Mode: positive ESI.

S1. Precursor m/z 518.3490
STRONG, > 50 %:
518.3501 [C30H48NO6+ (precursor)]
MEDIUM, 15–50 %:
500.3372 [C30H46NO5+]
WEAK, ≤ 15 %:
516.3346, 502.3486, 501.3425, 482.3269 [C30H44NO4+], 368.2565, 235.1284, 171.1181 [C13H15+], 93.0701 [C7H9+]
Tentative composition C30H48NO6+. Confidence 0.51. Elutes at 5.2 min.

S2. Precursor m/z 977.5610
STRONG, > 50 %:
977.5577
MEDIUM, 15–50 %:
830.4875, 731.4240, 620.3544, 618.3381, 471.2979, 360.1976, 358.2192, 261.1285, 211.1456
Tentatively Cyclolinopeptide E, CCC(C)C1NC(=O)C(Cc2ccccc2)NC(=O)C(C(C)CC)NC(=O)C2CCCN2C(=O)C(Cc2ccccc2)NC(=O)C(C(C)C)NC(=O)C(C(C)CC)NC(=O)C(CC[S+](C)[O-])NC1=O or a related isomer (C51H76N8O9S, [M+H]+). Class: Carboxylic acids and derivatives. This scan alone may not settle the call. Confidence 0.52. Elutes at 6.3 min.
Possible structures for C51H76N8O9S [M+H]+ (probability): CCC(C)C1N=C(O)C(Cc2ccccc2)N=C(O)C(CC(C)C)N=C(O)C2CCCN2C(=O)C(Cc2ccccc2)N=C(O)C(C(C)C)N=C(O)C(CC(C)C)N=C(O)C(CC[S+](C)[O-])N=C1O 0.30; Cyclolinopeptide E, CCC(C)C1NC(=O)C(Cc2ccccc2)NC(=O)C(C(C)CC)NC(=O)C2CCCN2C(=O)C(Cc2ccccc2)NC(=O)C(C(C)C)NC(=O)C(C(C)CC)NC(=O)C(CC[S+](C)[O-])NC1=O 0.08; something else 0.62

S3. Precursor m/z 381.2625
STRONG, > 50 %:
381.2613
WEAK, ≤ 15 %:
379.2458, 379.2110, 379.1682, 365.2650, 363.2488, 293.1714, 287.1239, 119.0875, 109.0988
Tentative composition C20H38NaO5+. This scan alone may not settle the call. Elutes at 4.8 min.

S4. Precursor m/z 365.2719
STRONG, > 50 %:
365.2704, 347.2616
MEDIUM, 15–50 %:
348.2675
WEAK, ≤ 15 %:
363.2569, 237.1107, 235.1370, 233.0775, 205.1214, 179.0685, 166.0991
Tentative composition C22H37O4+. This scan alone may not settle the call. Elutes at 6.7 min.

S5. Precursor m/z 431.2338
STRONG, > 50 %:
133.0648 [C9H9O+]
MEDIUM, 15–50 %:
120.0806 [C8H10N+]
WEAK, ≤ 15 %:
429.2862, 297.1305, 152.1073 [C9H14NO+], 134.0680, 121.0822, 117.0698 [C9H9+], 105.0706 [C8H9+], 91.0540 [C7H7+]
Tentative composition C27H31N2O3+. Confidence 0.61. Elutes at 5.5 min.
Possible structures for C27H30N2O3 [M+H]+ (probability): Cc1cc(C)cc(C(=O)NC(Cc2ccccc2)C(=O)NC(CO)Cc2ccccc2)c1 (in silico) 0.11; something else 0.89

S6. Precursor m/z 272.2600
STRONG, > 50 %:
254.2489 [C16H32NO+]
MEDIUM, 15–50 %:
255.2509, 100.0753 [C5H10NO+]
WEAK, ≤ 15 %:
272.2620, 256.2665, 212.2368 [C14H30N+], 121.1006 [C9H13+], 118.0837, 93.0703 [C7H9+], 86.0600 [C4H8NO+]
Likely formula C16H33NO2 ([M+H]+, ion C16H34NO2+). Confidence 0.79. Elutes at 5.4 min.
Possible structures for C16H33NO2 [M+H]+ (probability): CCCCCCCCCCCCN1CCOC(O)C1 (in silico) 0.11; something else 0.89

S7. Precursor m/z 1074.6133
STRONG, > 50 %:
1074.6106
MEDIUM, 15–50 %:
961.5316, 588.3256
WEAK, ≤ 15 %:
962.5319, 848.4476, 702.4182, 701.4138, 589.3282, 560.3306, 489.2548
Likely formula C56H83N9O10S ([M+H]+, ion C56H84N9O10S+). Class: Carboxylic acids and derivatives. This scan alone may not settle the call. Confidence 0.87. Elutes at 6.0 min.
Possible structures for C56H83N9O10S [M+H]+ (probability): CCC(C)C1N=C(O)C(CC(C)C)N=C(O)C(CC[S+](C)[O-])N=C(O)C(C(C)CC)N=C(O)C(C(C)C)N=C(O)C(Cc2ccccc2)N=C(O)C(Cc2ccccc2)N=C(O)C2CCCN2C(=O)C2CCCN2C1=O 0.36; Cyclolinopeptide C, CCC(C)C1NC(=O)C(CC[S+](C)[O-])NC(=O)C(C(C)CC)NC(=O)C(C(C)C)NC(=O)C(Cc2ccccc2)NC(=O)C(Cc2ccccc2)NC(=O)C2CCCN2C(=O)C2CCCN2C(=O)C(C(C)CC)NC1=O 0.07; something else 0.57

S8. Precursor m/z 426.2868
STRONG, > 50 %:
426.2866 [C23H40NO6+ (precursor)], 408.2770 [C23H38NO5+]
MEDIUM, 15–50 %:
409.2772, 328.2135 [C17H30NO5+]
WEAK, ≤ 15 %:
410.2868, 310.1992 [C17H28NO4+], 256.1889 [C14H26NO3+], 139.1112 [C9H15O+], 137.0589 [C8H9O2+], 85.0647 [C5H9O+]
Likely formula C23H39NO6 ([M+H]+, ion C23H40NO6+). This scan alone may not settle the call. Confidence 0.78. Elutes at 5.2 min.
Possible structures for C23H39NO6 [M+H]+ (probability): Prostaglandin E2 serinol amide, CCCCCC(O)C=CC1C(O)CC(=O)C1CC=CCCCC(=O)NC(CO)CO 0.29; something else 0.71

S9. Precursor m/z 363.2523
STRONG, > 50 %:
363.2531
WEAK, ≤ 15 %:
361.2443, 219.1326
Tentative composition C20H36NaO4+. This scan alone may not settle the call. Elutes at 5.6 min.

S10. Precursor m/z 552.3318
STRONG, > 50 %:
552.3344 [C33H46NO6+ (precursor)]
MEDIUM, 15–50 %:
534.3258 [C33H44NO5+]
WEAK, ≤ 15 %:
549.3613, 536.3283, 535.3271, 518.3156, 516.3165, 404.2834, 386.2716 [C24H36NO3+], 195.1025 [C11H15O3+]
Tentative composition C33H46NO6+. Confidence 0.82. Elutes at 5.2 min.

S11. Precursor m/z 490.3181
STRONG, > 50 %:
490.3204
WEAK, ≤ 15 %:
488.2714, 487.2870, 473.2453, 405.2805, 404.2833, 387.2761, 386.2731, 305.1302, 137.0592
Tentative composition C28H44NO6+. This scan alone may not settle the call. Elutes at 4.8 min.

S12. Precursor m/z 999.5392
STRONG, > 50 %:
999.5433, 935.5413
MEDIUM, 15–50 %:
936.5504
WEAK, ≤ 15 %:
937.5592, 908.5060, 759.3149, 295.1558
Tentative composition C51H76N8NaO9S+. Elutes at 6.3 min.

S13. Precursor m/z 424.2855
STRONG, > 50 %:
252.2694 [C17H34N+]
MEDIUM, 15–50 %:
270.2769, 253.2732
WEAK, ≤ 15 %:
424.2877 [C20H43NO6P+ (precursor)], 406.2757, 350.2436 [C17H37NO4P+], 195.1010 [C11H15O3+], 181.0853 [C10H13O3+], 123.0422, 120.0806 [C8H10N+]
Likely formula C20H42NO6P ([M+H]+, ion C20H43NO6P+). Class: Glycerophospholipids. Confidence 0.85. Elutes at 6.3 min.

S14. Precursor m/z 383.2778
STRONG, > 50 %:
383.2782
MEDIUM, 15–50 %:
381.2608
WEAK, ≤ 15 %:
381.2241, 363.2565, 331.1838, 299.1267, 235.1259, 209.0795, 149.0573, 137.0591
Ion formula C22H39O5+; adduct and structure open. This scan alone may not settle the call. Elutes at 5.0 min.

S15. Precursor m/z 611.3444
STRONG, > 50 %:
293.1852 [C16H25N2O3+], 275.1758 [C16H23N2O2+], 168.1017 [C9H14NO2+]
MEDIUM, 15–50 %:
150.0917 [C9H12NO+]
WEAK, ≤ 15 %:
294.1861, 276.1775, 233.1612 [C9H21N4O3+], 169.1057, 151.0941, 108.0794
Likely formula C33H46N4O7 ([M+H]+, ion C33H47N4O7+). Class: Tetrapyrroles and derivatives. Confidence 0.82. Elutes at 4.8 min.

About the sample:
Organism: Ceratotherium simum simum
Mass spectrometer: maXis
Preparation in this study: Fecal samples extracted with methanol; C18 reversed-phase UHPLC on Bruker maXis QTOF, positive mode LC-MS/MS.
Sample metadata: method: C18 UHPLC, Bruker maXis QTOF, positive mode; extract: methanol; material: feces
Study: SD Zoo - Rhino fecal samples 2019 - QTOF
